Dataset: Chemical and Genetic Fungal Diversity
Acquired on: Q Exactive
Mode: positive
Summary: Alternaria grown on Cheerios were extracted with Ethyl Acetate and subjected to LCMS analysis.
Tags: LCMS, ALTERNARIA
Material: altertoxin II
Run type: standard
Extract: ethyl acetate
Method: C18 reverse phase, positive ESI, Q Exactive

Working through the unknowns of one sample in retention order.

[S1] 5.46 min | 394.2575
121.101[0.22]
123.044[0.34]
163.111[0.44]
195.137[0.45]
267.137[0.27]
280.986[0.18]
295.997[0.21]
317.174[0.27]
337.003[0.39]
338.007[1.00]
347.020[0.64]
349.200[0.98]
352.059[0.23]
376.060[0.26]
Composition C22H36NO5+; not identified further.

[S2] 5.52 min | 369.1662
71.085[0.05] C5H11+
99.080[0.05] C6H11O+
171.137[0.03]
177.052[0.25] C8H10NaO3+
215.104[0.83] C12H16NaO2+
215.140[0.10] C13H20NaO+
216.107[0.07]
224.127[0.06]
369.166[1.00] precursor
Tentative composition C20H26NaO5+.

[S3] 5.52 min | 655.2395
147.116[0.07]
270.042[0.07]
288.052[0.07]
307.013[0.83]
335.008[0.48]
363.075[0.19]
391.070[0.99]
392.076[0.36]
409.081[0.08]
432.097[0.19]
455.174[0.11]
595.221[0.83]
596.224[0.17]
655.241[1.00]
Low-mass fragments fit 147.116 C11H15+. Formula: undetermined. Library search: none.

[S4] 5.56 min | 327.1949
81.070[0.29] C6H9+
107.085[0.43] C8H11+
123.044[0.14] C7H7O2+
145.101[0.25] C11H13+
159.116[0.16] C12H15+
187.148[0.25] C14H19+
219.101[0.28] C13H15O3+
221.115[0.14]
251.142[0.19] C18H19O+ (loss of C3H8O2)
253.998[0.62]
272.008[0.37]
291.173[0.18] C21H23O+ (loss of 2 H2O)
309.184[0.27] C21H25O2+ (loss of H2O)
327.194[1.00] precursor
Composition C21H27O3+; not identified further.

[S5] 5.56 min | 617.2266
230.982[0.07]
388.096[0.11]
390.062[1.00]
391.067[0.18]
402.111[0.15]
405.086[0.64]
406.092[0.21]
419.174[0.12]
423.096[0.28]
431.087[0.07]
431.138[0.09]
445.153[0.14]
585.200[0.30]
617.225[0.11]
Precursor loses CH4O to 585.200. Tentative formulas, best first: C37H33N2O7+ (score 0.66, explains 90%); C29H37N4O9S+ (score 0.12, explains 97%). Top candidate: [M+H]+ of C37H32N2O7. Assuming C37H33N2O7+: peaks explained: 585.200 C36H29N2O6+, 445.153 C29H21N2O3+, 431.138 C28H19N2O3+, 431.087 C23H15N2O7+, 423.096 C25H15N2O5+, 419.174 C28H23N2O2+, 405.086 C25H13N2O4+, 402.111 C27H16NO3+, 388.096 C26H14NO3+. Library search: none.

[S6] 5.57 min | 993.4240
121.101[0.13] C9H13+
123.044[0.18] C7H7O2+
161.096[0.11] C11H13O+
163.111[0.27] C11H15O+
195.137[0.25] C12H19O2+
249.127[0.10] C18H17O+
257.153[0.11] C17H21O2+
267.137[0.24] C18H19O2+
285.148[0.13] C18H21O3+
299.163[0.16] C19H23O3+
317.174[0.21] C19H25O4+
349.200[1.00] C20H29O5+
392.065[0.40]
448.128[0.49] C29H20O5+•
Tentative composition C56H65O16+. This ion alone may not settle the call.

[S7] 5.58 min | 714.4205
123.044[0.09] C7H7O2+
163.111[0.14] C11H15O+
193.122[0.06] C12H17O2+
195.138[0.18] C12H19O2+
257.153[0.06] C17H21O2+
267.137[0.14] C18H19O2+
285.148[0.06] C18H21O3+
299.163[0.10] C19H23O3+
317.174[0.15] C19H25O4+
349.200[1.00] C20H29O5+
350.203[0.12]
369.166[0.10]
392.065[0.06]
448.127[0.06]
Tentative composition C40H60NO10+. This ion alone may not settle the call.

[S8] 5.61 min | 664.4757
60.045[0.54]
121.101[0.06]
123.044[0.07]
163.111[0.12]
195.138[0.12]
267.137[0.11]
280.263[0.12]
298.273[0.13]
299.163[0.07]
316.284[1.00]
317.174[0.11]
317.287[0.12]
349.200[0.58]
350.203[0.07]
Tentative formulas, best first: C38H66NO8+ (score 0.83, explains 95%). Top candidate: [M+H]+ of C38H65NO8. Assuming C38H66NO8+: peaks explained: 349.200 C20H29O5+, 317.174 C19H25O4+, 316.284 C18H38NO3+, 299.163 C19H23O3+, 298.273 C18H36NO2+, 280.263 C18H34NO+, 267.137 C18H19O2+, 195.138 C12H19O2+, 163.111 C11H15O+, 123.044 C7H7O2+, 121.101 C9H13+, 60.045 C2H6NO+. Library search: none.

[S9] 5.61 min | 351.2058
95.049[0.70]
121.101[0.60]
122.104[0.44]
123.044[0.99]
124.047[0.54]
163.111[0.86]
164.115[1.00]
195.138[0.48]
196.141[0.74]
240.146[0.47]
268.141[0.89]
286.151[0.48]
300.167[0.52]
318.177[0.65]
Low-mass fragments fit 163.111 C11H15O+, 123.044 C7H7O2+, 121.101 C9H13+, 95.049 C6H7O+. Formula: undetermined. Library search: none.

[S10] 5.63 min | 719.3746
177.052[0.15] C8H10NaO3+
217.119[0.34] C12H18NaO2+
371.182[1.00] C20H28NaO5+
372.185[0.13]
Tentative composition C40H56NaO10+.

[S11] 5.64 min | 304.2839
56.050[0.04] C3H6N+
57.070[0.03] C4H9+
58.065[0.04] C3H8N+
71.085[0.02] C5H11+
74.060[0.06] C3H8NO+
86.060[0.01] C4H8NO+
88.076[0.05] C4H10NO+
113.059[0.10] C6H9O2+
118.086[0.03] C5H12NO2+
122.081[0.07] C4H12NO3+
256.263[0.30] C16H34NO+ (loss of CH4O2)
257.266[0.03]
286.273[0.02] C17H36NO2+ (loss of H2O)
304.284[1.00] precursor
[M+H]+ of C17H37NO3; a weak lead is N,N-bis(2-hydroxyethyl)tridecan-1-amine oxide, CCCCCCCCCCCCC[N+]([O-])(CCO)CCO or something close to it. Likely class: Organonitrogen compounds.
Structure candidates for C17H37NO3 [M+H]+, most likely first: N,N-bis(2-hydroxyethyl)tridecan-1-amine oxide, CCCCCCCCCCCCC[N+]([O-])(CCO)CCO 60%; not listed 40%

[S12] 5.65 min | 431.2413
85.065[0.28] C5H9O+
95.049[0.80] C6H7O+
101.060[0.51] C5H9O2+
123.044[1.00] C7H7O2+
129.054[0.89] C6H9O3+
145.101[0.37] C11H13+
155.070[0.57] C8H11O3+
214.107[0.58]
235.132[0.42] C14H19O3+
277.180[0.31] C17H25O3+
390.070[0.94]
391.056[0.43]
412.284[0.35]
431.244[0.48] precursor
Tentative composition C25H35O6+.

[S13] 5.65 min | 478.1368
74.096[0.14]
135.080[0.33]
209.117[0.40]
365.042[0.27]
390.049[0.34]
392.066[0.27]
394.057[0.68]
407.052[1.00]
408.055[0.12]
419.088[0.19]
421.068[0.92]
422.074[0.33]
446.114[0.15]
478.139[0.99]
Low-mass fragments fit 135.080 C9H11O+, 74.096 C4H12N+. Formula: undetermined. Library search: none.

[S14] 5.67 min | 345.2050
81.070[0.30] C6H9+
95.049[0.47] C6H7O+
109.065[0.44] C7H9O+
123.044[0.70] C7H7O2+
141.054[0.53] C7H9O3+
145.101[0.71] C11H13+
147.116[0.74] C11H15+
159.116[0.39] C12H15+
187.148[0.41] C14H19+
224.000[1.00]
287.163[0.38] C18H23O3+ (loss of C3H6O)
309.184[0.40] C21H25O2+ (loss of 2 H2O)
327.194[0.78] C21H27O3+ (loss of H2O)
345.205[0.65] precursor
Composition C21H29O4+; not identified further.

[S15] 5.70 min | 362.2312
107.049[0.10] C7H7O+
119.049[0.19] C8H7O+
125.096[0.16] C8H13O+
143.106[0.27] C8H15O2+
145.064[0.34] C10H9O+
163.075[0.82] C10H11O2+
189.091[0.13] C12H13O2+
213.979[0.11]
224.000[0.11]
321.016[1.00]
321.055[0.11]
322.060[0.13]
327.195[0.15] C21H27O3+ (loss of H2O + NH3)
345.015[0.10]
Tentative composition C21H32NO4+. This ion alone may not settle the call.

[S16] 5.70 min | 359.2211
83.049[0.67] C5H7O+
95.049[0.51] C6H7O+
109.101[0.37] C8H13+
123.044[0.49] C7H7O2+
145.101[0.36] C11H13+
147.117[0.59] C11H15+
155.070[0.35] C8H11O3+
235.132[0.27] C14H19O3+
238.016[0.76]
272.080[1.00]
290.090[0.29]
295.096[0.36]
341.210[0.34] C22H29O3+ (loss of H2O)
359.221[0.57] precursor
Composition C22H31O4+; not identified further.

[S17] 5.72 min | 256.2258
67.054[0.26] C5H7+
69.070[0.45] C5H9+
81.070[0.47] C6H9+
83.085[0.35] C6H11+
95.085[0.67] C7H11+
97.101[0.41] C7H13+
109.101[0.33] C8H13+
111.117[0.19] C8H15+
121.101[0.28] C9H13+
147.116[0.29]
161.132[0.36] C12H17+ (loss of C3H13NO2)
179.143[0.39] C12H19O+ (loss of C3H11NO)
203.179[0.25] C15H23+ (loss of 2 H2O + NH3)
207.137[1.00]
Likely formula C15H26O2 ([M+NH4]+, ion C15H30NO2+).

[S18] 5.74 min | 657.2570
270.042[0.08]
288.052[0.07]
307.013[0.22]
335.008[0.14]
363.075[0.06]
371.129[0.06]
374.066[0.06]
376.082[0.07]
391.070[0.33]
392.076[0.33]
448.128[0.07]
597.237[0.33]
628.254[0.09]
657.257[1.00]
Precursor loses C2H4O2 to 597.237. Formula: undetermined. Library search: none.

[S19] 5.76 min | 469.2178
107.085[0.07] C8H11+
125.096[0.07] C8H13O+
145.101[0.18] C11H13+
163.036[0.07] C7H8NaO3+
163.111[0.25] C11H15O+
269.151[0.67] C16H22NaO2+
270.155[0.07]
311.200[0.38] C21H27O2+
329.171[0.38] C18H26NaO4+
391.262[0.10]
409.197[0.41] C23H30NaO5+ (loss of C2H4O2)
409.272[1.00]
410.276[0.15]
469.218[0.94] precursor
Likely formula C25H34O7 ([M+Na]+, ion C25H34NaO7+).

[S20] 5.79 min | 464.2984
109.101[0.26] C8H13+
123.044[0.27] C7H7O2+
235.132[0.27] C14H19O3+
263.163[0.23] C16H23O3+
296.045[0.30]
309.184[0.24]
327.194[0.31]
331.129[0.52]
341.210[0.26]
359.220[0.66] C22H31O4+
370.117[0.71]
390.048[0.34]
419.241[1.00] C24H35O6+ (loss of C2H7N)
433.153[0.29]
Tentative composition C26H42NO6+.
Structure candidates for C26H38O6 [M+NH4]+, most likely first: Hydrocortisone valerate, CCCCC(=O)OC1(C(=O)CO)CCC2C3CCC4=CC(=O)CCC4(C)C3C(O)CC21C 10%; not listed 90%

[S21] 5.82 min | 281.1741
93.070[0.24] C7H9+
105.070[0.28] C8H9+
107.085[0.18] C8H11+
119.085[0.34] C9H11+
147.080[0.27] C10H11O+
161.132[0.51] C12H17+
185.132[0.23] C14H17+ (loss of C2H8O4)
203.143[0.39] C14H19O+ (loss of C2H6O3)
212.971[0.60]
221.153[0.24] C14H21O2+ (loss of C2H4O2)
226.951[1.00]
230.982[0.33]
235.987[0.28]
240.966[0.60]
Likely formula C16H24O4 ([M+H]+, ion C16H25O4+).

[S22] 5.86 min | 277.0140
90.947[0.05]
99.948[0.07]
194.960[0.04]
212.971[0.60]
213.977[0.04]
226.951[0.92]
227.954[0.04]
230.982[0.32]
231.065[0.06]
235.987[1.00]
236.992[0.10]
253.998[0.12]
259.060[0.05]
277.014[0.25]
Reads as inorganic or metal-containing ion.

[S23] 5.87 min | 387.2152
81.070[0.07] C6H9+
105.070[0.21] C8H9+
107.085[0.12] C8H11+
119.085[0.28] C9H11+
123.044[0.19] C7H7O2+
133.101[0.06] C10H13+
145.101[0.07] C11H13+
147.117[1.00] C11H15+
148.120[0.07]
151.039[0.11] C8H7O3+
169.049[0.14] C8H9O4+
177.091[0.12] C11H13O2+
281.190[0.07] C20H25O+
346.020[0.09]
Tentative composition C23H31O5+.

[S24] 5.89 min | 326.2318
62.060[0.43]
71.085[0.50] C5H11+
81.070[0.41] C6H9+
95.085[0.54] C7H11+
99.080[0.44] C6H11O+
105.070[0.36] C8H9+
107.085[0.57] C8H11+
121.101[0.35] C9H13+
123.080[0.44] C8H11O+
139.112[0.74] C9H15O+
187.148[0.38]
252.002[1.00]
270.014[0.59]
291.197[0.59]
Composition C18H32NO4+; not identified further.

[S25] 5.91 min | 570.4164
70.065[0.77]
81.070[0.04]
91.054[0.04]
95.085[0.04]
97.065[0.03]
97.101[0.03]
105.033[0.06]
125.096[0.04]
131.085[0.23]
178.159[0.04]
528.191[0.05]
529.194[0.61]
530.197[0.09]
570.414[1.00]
Low-mass fragments fit 131.085 C10H11+, 81.070 C6H9+, 70.065 C4H8N+. Formula: undetermined. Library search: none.

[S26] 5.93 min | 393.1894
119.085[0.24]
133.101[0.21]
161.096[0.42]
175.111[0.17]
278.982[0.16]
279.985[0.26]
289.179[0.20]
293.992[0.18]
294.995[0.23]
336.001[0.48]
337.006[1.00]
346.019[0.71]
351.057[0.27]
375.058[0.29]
Low-mass fragments fit 133.101 C10H13+, 119.085 C9H11+. Formula: undetermined. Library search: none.

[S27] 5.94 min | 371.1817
95.085[0.03] C7H11+
97.101[0.04] C7H13+
111.044[0.03] C6H7O2+
123.044[0.03] C7H7O2+
129.054[0.04] C6H9O3+
147.065[0.05] C6H11O4+
177.052[0.31] C8H10NaO3+
217.119[0.65] C12H18NaO2+
218.123[0.06]
268.263[0.05]
331.000[0.04]
331.037[0.08]
331.152[0.13] C17H24NaO5+ (loss of C3H4)
371.182[1.00] precursor
Likely formula C20H28O5 ([M+Na]+, ion C20H28NaO5+).
Structure candidates for C20H28O5 [M+Na]+, most likely first: CC(=CC1CC(C)=CC(=O)O1)CCCC(C)(O)C1=CC(=O)C(C)(C)O1 44%; CC1CC2OC(=O)C3(C)CCCC(C)(C23)C12CC(=O)C1(CCOC1)O2 4%; not listed 52%

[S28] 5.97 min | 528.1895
70.065[0.02] C4H8N+
74.096[0.11] C4H12N+
123.080[0.04] C8H11O+
163.075[0.03]
213.126[0.03] C8H14FN6+
219.100[0.04] C9H13FN4Na+
334.109[0.07]
376.192[0.02]
409.270[0.03]
426.226[0.15]
444.238[0.04]
468.273[0.05]
495.154[0.05]
528.190[1.00] precursor
Tentative composition C29H24FN7NaO+. This scan alone may not settle the call.

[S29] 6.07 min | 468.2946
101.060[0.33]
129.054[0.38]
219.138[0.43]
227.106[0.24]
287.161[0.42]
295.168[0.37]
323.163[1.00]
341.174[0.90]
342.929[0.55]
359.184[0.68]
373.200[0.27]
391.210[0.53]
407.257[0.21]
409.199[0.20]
Low-mass fragments fit 129.054 C6H9O3+, 101.060 C5H9O2+. Formula: undetermined. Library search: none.
